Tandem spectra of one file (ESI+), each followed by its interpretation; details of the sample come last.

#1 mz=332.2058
[57.0702, 7] [C4H9+] [58.0653, 23] [C3H8N+] [62.0179, 4] [69.0697, 6] [C5H9+] [71.0854, 5] [C5H11+]
[91.0541, 57] [C7H7+] [92.0575, 5] [105.0335, 5] [C7H5O+] [109.1013, 4] [C8H13+] [113.0597, 5] [C6H9O2+]
[119.0852, 6] [C9H11+] [149.0594, 100] [C9H9O2+] [150.0633, 5] [240.2684, 41] [267.8868, 6]
[290.9046, 6] [291.2018, 6]
Call: Best ion formula, uncertain: C16H30NO6+. This spectrum alone may not be enough to confirm it. Retention time: 9.5 min.

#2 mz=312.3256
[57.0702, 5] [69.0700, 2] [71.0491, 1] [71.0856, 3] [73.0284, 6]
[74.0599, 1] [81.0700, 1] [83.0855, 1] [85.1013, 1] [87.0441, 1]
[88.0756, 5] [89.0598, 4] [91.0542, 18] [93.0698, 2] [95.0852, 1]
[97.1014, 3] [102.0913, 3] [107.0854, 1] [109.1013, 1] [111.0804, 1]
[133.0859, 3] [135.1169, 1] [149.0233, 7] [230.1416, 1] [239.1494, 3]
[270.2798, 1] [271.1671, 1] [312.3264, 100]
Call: Ion formula C20H42NO+; adduct and structure open. Retention time: 9.4 min.

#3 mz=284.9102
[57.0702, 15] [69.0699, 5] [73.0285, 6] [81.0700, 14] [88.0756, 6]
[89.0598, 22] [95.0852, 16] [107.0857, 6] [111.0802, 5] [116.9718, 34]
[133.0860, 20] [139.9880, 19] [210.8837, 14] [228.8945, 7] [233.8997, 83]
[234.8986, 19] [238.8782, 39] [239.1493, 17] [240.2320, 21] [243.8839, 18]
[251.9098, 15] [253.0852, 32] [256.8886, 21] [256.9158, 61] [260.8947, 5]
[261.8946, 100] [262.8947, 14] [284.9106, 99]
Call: Likely inorganic or metal-containing ion. Retention time: 9.3 min.

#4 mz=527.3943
[57.0702, 7] [C4H9+] [59.0494, 12] [C3H7O+] [70.8954, 1] [71.0855, 6] [C5H11+] [73.0285, 1]
[73.0647, 1] [C4H9O+] [80.0544, 1] [81.0698, 2] [C6H9+] [83.0853, 1] [C6H11+] [85.1011, 4] [C6H13+]
[87.0440, 4] [C4H7O2+] [89.0596, 25] [90.0628, 1] [95.0855, 1] [C7H11+] [101.0595, 1] [C5H9O2+]
[117.0906, 1] [C6H13O2+] [127.0756, 1] [130.0862, 3] [133.0859, 13] [173.1534, 1] [C10H21O2+]
[177.1118, 6] [199.1257, 1] [221.1384, 1] [283.2625, 1] [C18H35O2+] [327.1995, 1]
[469.3866, 4] [C28H53O5+ (C2H2O2 lost)] [527.3914, 100] [precursor]
Call: Best ion formula, uncertain: C30H55O7+. Another ion of the same compound would help confirm this. Retention time: 9.3 min.

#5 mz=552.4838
[57.0701, 28] [C4H9+] [59.0494, 21] [C3H7O+] [69.0699, 3] [71.0855, 26] [C5H11+] [73.0647, 5] [C4H9O+]
[83.0854, 5] [C6H11+] [85.1011, 19] [C6H13+] [87.0440, 3] [89.0596, 100] [97.1011, 6] [C7H13+]
[99.1167, 3] [107.0702, 3] [111.1168, 4] [117.0908, 4] [C6H13O2+] [130.0862, 9]
[133.0858, 54] [177.1120, 17] [283.1748, 14] [C12H27O7+] [341.3411, 5] [535.4564, 19] [C30H63O7+ (NH3 lost)]
Call: Tentatively CCCCCCCCCCCCCCCCCCOCCOCCOCCOCCOCCOCCO or a related isomer (C30H62O7, [M+NH4]+). Class: Organooxygen compounds. Retention time: 9.4 min.
Candidates for C30H62O7 [M+NH4]+, with the chance of each: CCCCCCCCCCCCCCCCCCOCCOCCOCCOCCOCCOCCO, p=0.66 | not listed, p=0.34

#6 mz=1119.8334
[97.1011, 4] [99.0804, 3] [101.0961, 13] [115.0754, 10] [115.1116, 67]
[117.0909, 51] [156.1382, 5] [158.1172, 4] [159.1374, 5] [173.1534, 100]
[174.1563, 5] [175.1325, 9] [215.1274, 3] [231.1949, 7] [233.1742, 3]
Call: By mass alone: 173.1534 C10H21O2+, 156.1382 C9H18NO+, 117.0909 C6H13O2+, 115.1116 C7H15O+, 115.0754 C6H11O2+, 101.0961 C6H13O+. Retention time: 9.5 min.

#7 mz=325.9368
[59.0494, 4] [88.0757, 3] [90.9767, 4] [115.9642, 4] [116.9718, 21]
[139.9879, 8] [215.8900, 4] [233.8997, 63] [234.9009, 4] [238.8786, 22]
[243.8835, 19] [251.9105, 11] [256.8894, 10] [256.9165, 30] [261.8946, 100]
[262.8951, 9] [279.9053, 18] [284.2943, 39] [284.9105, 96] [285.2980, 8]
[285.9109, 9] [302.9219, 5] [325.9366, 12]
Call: Likely inorganic or metal-containing ion. Retention time: 9.5 min.

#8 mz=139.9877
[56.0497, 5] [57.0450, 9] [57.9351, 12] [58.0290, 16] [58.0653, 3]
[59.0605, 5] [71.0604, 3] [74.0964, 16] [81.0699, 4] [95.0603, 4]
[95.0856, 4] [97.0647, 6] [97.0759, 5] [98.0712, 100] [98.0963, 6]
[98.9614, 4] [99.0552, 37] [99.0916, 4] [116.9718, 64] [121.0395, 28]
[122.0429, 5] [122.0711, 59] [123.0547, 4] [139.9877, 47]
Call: Unassigned. Retention time: 9.4 min.

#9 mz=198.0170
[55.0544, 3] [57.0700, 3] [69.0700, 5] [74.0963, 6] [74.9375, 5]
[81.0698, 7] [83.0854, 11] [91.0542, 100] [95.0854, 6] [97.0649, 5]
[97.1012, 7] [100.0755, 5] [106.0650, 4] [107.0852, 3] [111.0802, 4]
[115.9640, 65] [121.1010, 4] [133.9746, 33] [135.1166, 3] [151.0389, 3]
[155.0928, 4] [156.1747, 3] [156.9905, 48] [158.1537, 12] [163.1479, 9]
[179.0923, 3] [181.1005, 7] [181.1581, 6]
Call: Not annotated. Retention time: 9.4 min.

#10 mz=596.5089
[57.0701, 26] [C4H9+] [59.0493, 4] [C3H7O+] [69.0699, 3] [71.0855, 28] [C5H11+] [73.0647, 7] [C4H9O+]
[83.0854, 5] [C6H11+] [85.1011, 21] [C6H13+] [87.0439, 4] [C4H7O2+] [89.0596, 100] [97.1011, 8] [C7H13+]
[99.1168, 3] [111.1167, 4] [C8H15+] [117.0908, 5] [C6H13O2+] [130.0862, 8] [133.0858, 58]
[177.1119, 20] [327.2008, 10] [C14H31O8+] [341.3415, 5] [385.3669, 3] [579.4822, 13] [C32H67O8+ (NH3 lost)]
Call: Tentatively CCCCCCCCCCCCCCCCCCOCCOCCOCCOCCOCCOCCOCCO or a related isomer (C32H66O8, [M+NH4]+). Class: Organooxygen compounds. Retention time: 9.4 min.
Candidates for C32H66O8 [M+NH4]+, with the chance of each: CCCCCCCCCCCCCCCCCCOCCOCCOCCOCCOCCOCCOCCO, p=0.51 | not listed, p=0.49

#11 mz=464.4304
[57.0701, 38] [C4H9+] [59.0494, 21] [C3H7O+] [69.0699, 4] [71.0856, 40] [C5H11+] [73.0645, 3]
[83.0857, 4] [85.1011, 30] [C6H13+] [89.0596, 100] [97.1011, 5] [C7H13+] [99.1168, 3]
[107.0702, 8] [C4H11O3+] [111.1168, 3] [117.0907, 6] [C6H13O2+] [130.0862, 9] [133.0859, 42]
[151.0964, 7] [C6H15O4+] [177.1118, 10] [195.1226, 36] [C8H19O5+] [447.4043, 36] [C26H55O5+ (NH3 lost)] [448.4080, 7]
Call: Tentatively 2-[2-[2-(2-octadecoxyethoxy)ethoxy]ethoxy]ethanol, CCCCCCCCCCCCCCCCCCOCCOCCOCCOCCO or a related isomer (C26H54O5, [M+NH4]+). Class: Organooxygen compounds. Retention time: 9.5 min.
Candidates for C26H54O5 [M+NH4]+, with the chance of each: 2-[2-[2-(2-octadecoxyethoxy)ethoxy]ethoxy]ethanol, CCCCCCCCCCCCCCCCCCOCCOCCOCCOCCO, p=0.42 | not listed, p=0.58

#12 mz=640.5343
[57.0701, 25] [C4H9+] [69.0699, 3] [71.0855, 26] [C5H11+] [73.0647, 8] [C4H9O+] [83.0854, 5] [C6H11+]
[85.1011, 20] [C6H13+] [87.0440, 5] [C4H7O2+] [89.0596, 100] [97.1011, 7] [C7H13+] [99.1167, 4]
[111.1167, 4] [C8H15+] [117.0908, 5] [C6H13O2+] [130.0862, 9] [133.0858, 55] [177.1119, 20]
[221.1381, 3] [283.2626, 5] [C18H35O2+] [341.3406, 5] [C22H45O2+] [371.2269, 7] [C16H35O9+] [385.3669, 3]
[623.5082, 10] [C34H71O9+ (NH3 lost)]
Call: Tentatively CCCCCCCCCCCCCCCCCCOCCOCCOCCOCCOCCOCCOCCOCCO or a related isomer (C34H70O9, [M+NH4]+). Class: Organooxygen compounds. Retention time: 9.4 min.
Candidates for C34H70O9 [M+NH4]+, with the chance of each: CCCCCCCCCCCCCCCCCCOCCOCCOCCOCCOCCOCCOCCOCCO, p=0.60 | not listed, p=0.40

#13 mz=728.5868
[57.0701, 24] [C4H9+] [69.0699, 4] [71.0855, 27] [C5H11+] [73.0647, 9] [C4H9O+] [83.0854, 6] [C6H11+]
[85.1011, 19] [C6H13+] [87.0440, 8] [C4H7O2+] [89.0596, 100] [97.1011, 7] [C7H13+] [99.1167, 3]
[111.1167, 4] [C8H15+] [117.0908, 8] [C6H13O2+] [130.0862, 9] [133.0858, 54] [177.1119, 19]
[221.1382, 4] [341.3411, 5] [C22H45O2+] [385.3672, 3] [711.5610, 5] [C38H79O11+ (NH3 lost)]
Call: Tentatively CCCCCCCCCCCCCCCCCCOCCOCCOCCOCCOCCOCCOCCOCCOCCOCCO or a related isomer (C38H78O11, [M+NH4]+). Class: Organooxygen compounds. Retention time: 9.3 min.
Candidates for C38H78O11 [M+NH4]+, with the chance of each: CCCCCCCCCCCCCCCCCCOCCOCCOCCOCCOCCOCCOCCOCCOCCOCCO, p=0.68 | not listed, p=0.32

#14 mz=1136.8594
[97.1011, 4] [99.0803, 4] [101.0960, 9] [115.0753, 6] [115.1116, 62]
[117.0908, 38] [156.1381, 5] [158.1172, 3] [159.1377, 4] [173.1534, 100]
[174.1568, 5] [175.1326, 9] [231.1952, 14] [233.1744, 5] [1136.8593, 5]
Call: By mass alone: 173.1534 C10H21O2+, 156.1381 C9H18NO+, 117.0908 C6H13O2+, 115.1116 C7H15O+, 115.0753 C6H11O2+, 101.0960 C6H13O+. Retention time: 9.5 min.

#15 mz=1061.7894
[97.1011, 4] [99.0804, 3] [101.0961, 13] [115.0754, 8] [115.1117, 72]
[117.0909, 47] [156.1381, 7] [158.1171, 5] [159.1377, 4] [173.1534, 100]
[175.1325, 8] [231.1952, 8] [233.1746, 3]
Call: By mass alone: 173.1534 C10H21O2+, 156.1381 C9H18NO+, 117.0909 C6H13O2+, 115.1117 C7H15O+, 115.0754 C6H11O2+, 101.0961 C6H13O+. Retention time: 9.3 min.

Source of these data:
Source given for the study: built environment
MS platform: Q Exactive
Preparation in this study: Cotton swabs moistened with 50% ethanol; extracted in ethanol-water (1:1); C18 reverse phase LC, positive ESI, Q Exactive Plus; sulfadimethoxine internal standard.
Sample metadata: method: C18 positive ESI Q Exactive Plus; setting: teaching building; surface location: stair_handrail; extract: 50% ethanol; material: metal surface swab
Study: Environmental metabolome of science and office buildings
